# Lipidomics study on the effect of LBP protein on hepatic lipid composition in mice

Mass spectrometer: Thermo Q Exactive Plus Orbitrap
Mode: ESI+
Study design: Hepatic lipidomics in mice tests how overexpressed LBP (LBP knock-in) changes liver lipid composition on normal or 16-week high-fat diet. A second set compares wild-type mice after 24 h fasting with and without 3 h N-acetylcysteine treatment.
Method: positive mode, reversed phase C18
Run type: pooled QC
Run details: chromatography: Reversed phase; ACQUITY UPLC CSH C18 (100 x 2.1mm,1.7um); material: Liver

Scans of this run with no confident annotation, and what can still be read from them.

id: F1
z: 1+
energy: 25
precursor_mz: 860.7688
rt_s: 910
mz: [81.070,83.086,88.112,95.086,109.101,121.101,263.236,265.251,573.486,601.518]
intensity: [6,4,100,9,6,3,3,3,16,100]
assignment: ["C6H9+",null,null,"C7H11+","C8H13+",null,null,null,"C37H65O4+","C39H69O4+"]
Call: Tentative composition C54H102NO6+. A better scan would help confirm this. Confidence 0.89.

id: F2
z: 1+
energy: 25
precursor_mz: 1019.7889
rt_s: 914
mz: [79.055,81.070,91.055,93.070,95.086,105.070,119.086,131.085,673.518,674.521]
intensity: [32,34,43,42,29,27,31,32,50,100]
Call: Composition C67H104NO6+; not identified further. Likely class: Glycerolipids. The selected precursor is its M+1 isotope peak. Confidence 0.96.

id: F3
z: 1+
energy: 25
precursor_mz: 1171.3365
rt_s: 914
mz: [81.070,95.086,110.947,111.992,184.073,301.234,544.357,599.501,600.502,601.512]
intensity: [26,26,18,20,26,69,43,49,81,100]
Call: Small ions: 95.086 C7H11+, 81.070 C6H9+.

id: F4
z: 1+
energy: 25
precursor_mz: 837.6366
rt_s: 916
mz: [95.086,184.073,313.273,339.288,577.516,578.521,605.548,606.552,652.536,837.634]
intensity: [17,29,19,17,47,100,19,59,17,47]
assignment: ["C7H11+","C9H12O4+•","C19H37O3+",null,null,"C39H71K+•",null,"C41H75K+•",null,"C51H90KO6+ precursor"]
Call: Tentative composition C51H90KO6+.

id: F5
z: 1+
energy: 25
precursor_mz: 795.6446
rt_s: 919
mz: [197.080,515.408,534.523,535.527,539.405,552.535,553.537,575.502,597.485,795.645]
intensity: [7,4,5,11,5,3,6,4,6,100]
assignment: ["C10H13O4+",null,null,null,null,null,"C39H69O+","C35H68NaO4+","C37H66NaO4+","C49H88NaO6+ precursor"]
Call: Composition C49H88NaO6+; not identified further. Another ion of the same compound would help confirm this. Confidence 0.98.

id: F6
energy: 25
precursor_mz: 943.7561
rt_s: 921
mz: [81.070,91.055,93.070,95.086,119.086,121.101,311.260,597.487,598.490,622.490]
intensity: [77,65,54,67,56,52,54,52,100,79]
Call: Composition C61H100NO6+; not identified further. The selected precursor is its M+1 isotope peak. Confidence 0.96.

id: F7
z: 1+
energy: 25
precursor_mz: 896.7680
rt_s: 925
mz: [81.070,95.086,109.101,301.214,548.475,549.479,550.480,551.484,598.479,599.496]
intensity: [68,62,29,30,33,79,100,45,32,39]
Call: Composition C57H102NO6+; not identified further. A better scan would help confirm this.

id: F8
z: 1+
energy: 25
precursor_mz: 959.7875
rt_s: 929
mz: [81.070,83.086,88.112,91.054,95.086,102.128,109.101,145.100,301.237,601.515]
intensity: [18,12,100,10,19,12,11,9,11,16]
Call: Tentative composition C62H104NO6+. The selected precursor is its M+1 isotope peak. Confidence 0.82.

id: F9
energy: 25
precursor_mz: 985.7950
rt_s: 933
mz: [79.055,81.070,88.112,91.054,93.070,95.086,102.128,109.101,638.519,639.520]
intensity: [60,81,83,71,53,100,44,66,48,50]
assignment: ["C6H7+","C6H9+","C5H14N+","C7H7+","C7H9+","C7H11+","C6H16N+","C8H13+","C44H66N2O+•",null]
Call: Tentative composition C63H105N2O6+. Another ion of the same compound would help confirm this. Confidence 0.90.

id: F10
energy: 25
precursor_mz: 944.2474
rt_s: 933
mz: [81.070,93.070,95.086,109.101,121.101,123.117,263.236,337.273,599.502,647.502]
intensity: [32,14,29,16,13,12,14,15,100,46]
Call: Small ions: 123.117 C9H15+, 121.101 C9H13+, 109.101 C8H13+, 95.086 C7H11+, 93.070 C7H9+, 81.070 C6H9+. The spectrum may be mixed.

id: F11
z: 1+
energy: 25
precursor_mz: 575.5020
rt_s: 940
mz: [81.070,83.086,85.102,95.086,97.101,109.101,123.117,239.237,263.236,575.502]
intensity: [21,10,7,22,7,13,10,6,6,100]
assignment: ["C6H9+","C6H11+","C6H13+","C7H11+","C7H13+","C8H13+","C9H15+","C16H31O+","C18H31O+","C37H67O4+ precursor"]
Call: Tentative composition C37H67O4+. This spectrum alone may not be enough to confirm it. Confidence 0.65.

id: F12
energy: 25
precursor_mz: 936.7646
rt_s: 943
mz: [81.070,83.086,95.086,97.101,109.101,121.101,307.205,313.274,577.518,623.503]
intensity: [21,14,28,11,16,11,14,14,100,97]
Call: Small ions: 121.101 C9H13+, 109.101 C8H13+, 97.101 C7H13+, 95.086 C7H11+, 83.086 C6H11+, 81.070 C6H9+.

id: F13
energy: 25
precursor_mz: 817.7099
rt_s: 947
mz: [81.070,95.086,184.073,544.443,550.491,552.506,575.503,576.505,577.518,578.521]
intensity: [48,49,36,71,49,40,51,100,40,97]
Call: Small ions: 95.086 C7H11+, 81.070 C6H9+.

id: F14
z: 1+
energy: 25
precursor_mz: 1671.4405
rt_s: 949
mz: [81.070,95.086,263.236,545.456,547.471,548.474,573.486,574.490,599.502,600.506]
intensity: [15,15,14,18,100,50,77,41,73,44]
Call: Tentative composition C106H192NO12+. Another ion of the same compound would help confirm this. Much of the strong signal is not assigned to this ion.

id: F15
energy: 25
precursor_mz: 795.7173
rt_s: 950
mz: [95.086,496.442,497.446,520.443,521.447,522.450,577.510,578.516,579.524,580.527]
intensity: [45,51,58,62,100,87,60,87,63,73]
assignment: ["C7H11+",null,null,null,"C32H59NO4+•",null,"C36H67NO4+•","C36H68NO4+",null,null]
Call: Tentative composition C48H95N2O6+. Another ion of the same compound would help confirm this. Confidence 0.72.

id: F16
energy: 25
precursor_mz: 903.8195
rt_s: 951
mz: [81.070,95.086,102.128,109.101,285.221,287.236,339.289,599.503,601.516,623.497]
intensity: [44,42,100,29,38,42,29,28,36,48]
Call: Composition C57H108NO6+; not identified further. The selected precursor is its M+1 isotope peak. Confidence 0.94.

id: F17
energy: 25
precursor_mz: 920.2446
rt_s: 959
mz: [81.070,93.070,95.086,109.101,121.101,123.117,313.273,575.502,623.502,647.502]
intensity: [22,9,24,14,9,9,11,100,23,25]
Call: Small ions: 123.117 C9H15+, 121.101 C9H13+, 109.101 C8H13+, 95.086 C7H11+, 93.070 C7H9+, 81.070 C6H9+.

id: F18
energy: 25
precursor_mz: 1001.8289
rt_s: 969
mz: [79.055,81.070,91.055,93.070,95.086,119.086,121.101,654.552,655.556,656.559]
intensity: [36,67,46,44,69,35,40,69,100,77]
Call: Tentative composition C65H110NO6+. The selected precursor is its M+1 isotope peak. Confidence 0.78.

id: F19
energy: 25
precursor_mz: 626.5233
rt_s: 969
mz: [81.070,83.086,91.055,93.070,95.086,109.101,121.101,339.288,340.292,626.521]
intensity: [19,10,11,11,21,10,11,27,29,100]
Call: Small ions: 121.101 C9H13+, 109.101 C8H13+, 95.086 C7H11+, 93.070 C7H9+, 91.055 C7H7+, 83.086 C6H11+, 81.070 C6H9+. Often a marker: 91.055 (benzyl or tropylium); isomers are possible.

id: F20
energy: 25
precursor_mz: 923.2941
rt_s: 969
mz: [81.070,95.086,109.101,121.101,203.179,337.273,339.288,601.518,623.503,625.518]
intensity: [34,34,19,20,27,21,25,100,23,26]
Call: Small ions: 121.101 C9H13+, 109.101 C8H13+, 95.086 C7H11+, 81.070 C6H9+. The spectrum may be mixed.

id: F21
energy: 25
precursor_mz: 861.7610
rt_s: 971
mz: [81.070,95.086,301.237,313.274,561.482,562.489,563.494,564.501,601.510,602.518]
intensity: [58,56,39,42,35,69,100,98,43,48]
assignment: ["C6H9+","C7H11+","C17H33O4+","C19H37O3+","C31H65N2O6+",null,"C35H65NO4+•","C35H66NO4+","C38H67NO4+•","C38H68NO4+"]
Call: Tentative composition C53H101N2O6+. Another ion of the same compound would help confirm this. Confidence 0.82.

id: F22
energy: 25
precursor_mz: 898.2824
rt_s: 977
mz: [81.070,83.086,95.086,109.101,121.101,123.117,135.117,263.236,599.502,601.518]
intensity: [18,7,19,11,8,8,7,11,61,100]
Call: Small ions: 135.117 C10H15+, 123.117 C9H15+, 121.101 C9H13+, 109.101 C8H13+, 95.086 C7H11+, 83.086 C6H11+, 81.070 C6H9+.

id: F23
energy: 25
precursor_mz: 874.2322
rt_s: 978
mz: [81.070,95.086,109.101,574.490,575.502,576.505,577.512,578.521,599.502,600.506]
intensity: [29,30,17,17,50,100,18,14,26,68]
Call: Small ions: 109.101 C8H13+, 95.086 C7H11+, 81.070 C6H9+.

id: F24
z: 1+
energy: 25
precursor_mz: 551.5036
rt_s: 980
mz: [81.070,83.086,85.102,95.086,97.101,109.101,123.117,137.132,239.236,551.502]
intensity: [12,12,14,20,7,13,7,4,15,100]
assignment: ["C6H9+","C6H11+","C6H13+","C7H11+","C7H13+","C8H13+","C9H15+","C10H17+","C16H31O+","C35H67O4+ precursor"]
Call: Composition C35H67O4+; not identified further. Confidence 1.00.

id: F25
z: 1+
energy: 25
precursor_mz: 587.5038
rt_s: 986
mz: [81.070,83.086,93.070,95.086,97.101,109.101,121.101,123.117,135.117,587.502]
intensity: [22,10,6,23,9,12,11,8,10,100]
assignment: ["C6H9+","C6H11+","C7H9+","C7H11+","C7H13+","C8H13+","C9H13+","C9H15+","C10H15+","C38H67O4+ precursor"]
Call: Tentative composition C38H67O4+.

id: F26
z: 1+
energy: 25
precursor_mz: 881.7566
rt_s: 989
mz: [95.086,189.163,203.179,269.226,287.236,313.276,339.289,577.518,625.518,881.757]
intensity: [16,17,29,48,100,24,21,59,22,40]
assignment: ["C7H11+","C14H21+","C15H23+",null,null,null,"C21H39O3+","C37H69O4+","C41H69O4+","C57H101O6+ precursor"]
Call: Composition C57H101O6+; not identified further. Confidence 0.99.

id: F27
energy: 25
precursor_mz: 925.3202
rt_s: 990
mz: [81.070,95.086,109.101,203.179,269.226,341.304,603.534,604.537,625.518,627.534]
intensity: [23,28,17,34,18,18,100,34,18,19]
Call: Small ions: 109.101 C8H13+, 95.086 C7H11+, 81.070 C6H9+. The spectrum may be mixed.

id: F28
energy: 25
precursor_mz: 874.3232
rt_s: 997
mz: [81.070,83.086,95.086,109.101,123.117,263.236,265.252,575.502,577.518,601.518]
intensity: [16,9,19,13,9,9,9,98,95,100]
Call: Small ions: 123.117 C9H15+, 109.101 C8H13+, 95.086 C7H11+, 83.086 C6H11+, 81.070 C6H9+. The spectrum may be mixed.

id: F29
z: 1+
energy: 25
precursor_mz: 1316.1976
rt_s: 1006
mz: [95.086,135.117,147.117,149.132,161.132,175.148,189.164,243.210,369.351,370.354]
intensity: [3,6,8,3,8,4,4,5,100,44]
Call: Small ions: 161.132 C12H17+, 147.117 C11H15+, 135.117 C10H15+.

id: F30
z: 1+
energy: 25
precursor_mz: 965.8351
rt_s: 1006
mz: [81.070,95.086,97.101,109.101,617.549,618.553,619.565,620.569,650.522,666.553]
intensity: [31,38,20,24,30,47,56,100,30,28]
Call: Composition C62H110NO6+; not identified further. The selected precursor is its M+1 isotope peak. Confidence 0.98.

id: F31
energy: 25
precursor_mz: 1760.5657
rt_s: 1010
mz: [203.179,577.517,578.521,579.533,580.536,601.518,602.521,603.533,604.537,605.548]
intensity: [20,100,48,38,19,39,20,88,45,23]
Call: Tentative composition C114H208NaO10+. Another ion of the same compound would help confirm this. Much of the strong signal is not assigned to this ion.

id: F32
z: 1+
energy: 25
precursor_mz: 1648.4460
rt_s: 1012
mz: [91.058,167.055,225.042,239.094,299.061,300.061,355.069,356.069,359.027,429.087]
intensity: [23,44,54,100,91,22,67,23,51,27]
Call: Reads as siloxane background ion. Confidence 0.95.

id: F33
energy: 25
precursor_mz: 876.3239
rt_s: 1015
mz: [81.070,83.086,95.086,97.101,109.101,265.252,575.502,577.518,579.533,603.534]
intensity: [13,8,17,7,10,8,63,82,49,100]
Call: Small ions: 109.101 C8H13+, 97.101 C7H13+, 95.086 C7H11+, 83.086 C6H11+, 81.070 C6H9+. The spectrum may be mixed.

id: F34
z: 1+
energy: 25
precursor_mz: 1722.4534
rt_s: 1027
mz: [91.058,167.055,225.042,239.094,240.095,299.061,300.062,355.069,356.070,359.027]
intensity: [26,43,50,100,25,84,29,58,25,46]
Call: Reads as siloxane background ion. Confidence 0.95.
